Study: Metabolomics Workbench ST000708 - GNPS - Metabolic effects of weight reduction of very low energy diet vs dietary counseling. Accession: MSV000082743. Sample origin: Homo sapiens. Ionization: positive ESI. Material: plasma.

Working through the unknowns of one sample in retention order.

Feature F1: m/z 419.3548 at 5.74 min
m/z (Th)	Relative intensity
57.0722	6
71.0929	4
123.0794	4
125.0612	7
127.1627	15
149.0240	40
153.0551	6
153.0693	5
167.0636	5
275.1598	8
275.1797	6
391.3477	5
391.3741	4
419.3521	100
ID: Best ion formula, uncertain: C27H47O3+.

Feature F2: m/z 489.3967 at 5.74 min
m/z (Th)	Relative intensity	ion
131.0881	7
151.0695	2
165.0927	4	C10H13O2+
177.0913	12	C11H13O2+
191.1450	4	C13H19O+
289.2198	6
331.2685	2
373.2943	3
383.3647	4
383.3833	3
401.4046	3
429.3720	60	C29H49O2+
472.3232	4
489.3931	100	C31H53O4+ (precursor)
ID: The ion is C31H53O4+. Class: Prenol lipids. A better scan would help confirm this. Confidence 0.90.

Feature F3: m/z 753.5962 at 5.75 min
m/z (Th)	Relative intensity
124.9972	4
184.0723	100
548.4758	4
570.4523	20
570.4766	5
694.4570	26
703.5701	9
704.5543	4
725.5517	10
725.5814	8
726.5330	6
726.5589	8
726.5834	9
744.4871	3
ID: Best ion formula, uncertain: C43H82N2O6P+.

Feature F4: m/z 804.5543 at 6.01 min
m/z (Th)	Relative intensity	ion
146.9822	1	C2H5NaO4P+
184.0734	1
599.5060	2
621.4871	12
745.4784	14	C41H71NaO8P+
801.9796	1
804.5535	100	C44H80NNaO8P+ (precursor)
ID: Ion C44H80NNaO8P+, likely [M+Na]+ of C44H80NO8P; structure open. Class: Glycerophospholipids. Confidence 0.74.

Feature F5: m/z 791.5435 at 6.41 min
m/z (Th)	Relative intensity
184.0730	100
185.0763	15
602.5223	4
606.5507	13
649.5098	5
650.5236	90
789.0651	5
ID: Best ion formula, uncertain: C45H77NO8P+. What was isolated is the M+1 isotope of that ion. Confidence 0.66.

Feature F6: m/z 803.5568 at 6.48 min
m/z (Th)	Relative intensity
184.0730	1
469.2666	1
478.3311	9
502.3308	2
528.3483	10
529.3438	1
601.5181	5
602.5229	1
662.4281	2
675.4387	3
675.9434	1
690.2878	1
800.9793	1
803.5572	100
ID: Best ion formula, uncertain: C45H81NaO8P+. This ion alone may not settle the call.

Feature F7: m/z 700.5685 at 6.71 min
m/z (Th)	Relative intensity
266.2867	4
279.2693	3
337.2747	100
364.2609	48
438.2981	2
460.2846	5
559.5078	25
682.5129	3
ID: Ranked ion formulas (unconfirmed): C40H79NO6P+, score 0.47.

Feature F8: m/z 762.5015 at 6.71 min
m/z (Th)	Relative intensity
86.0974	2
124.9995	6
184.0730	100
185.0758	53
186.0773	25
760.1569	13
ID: Best ion formula, uncertain: C41H74NNaO8P+. Class: Glycerophospholipids. Confidence 0.78.
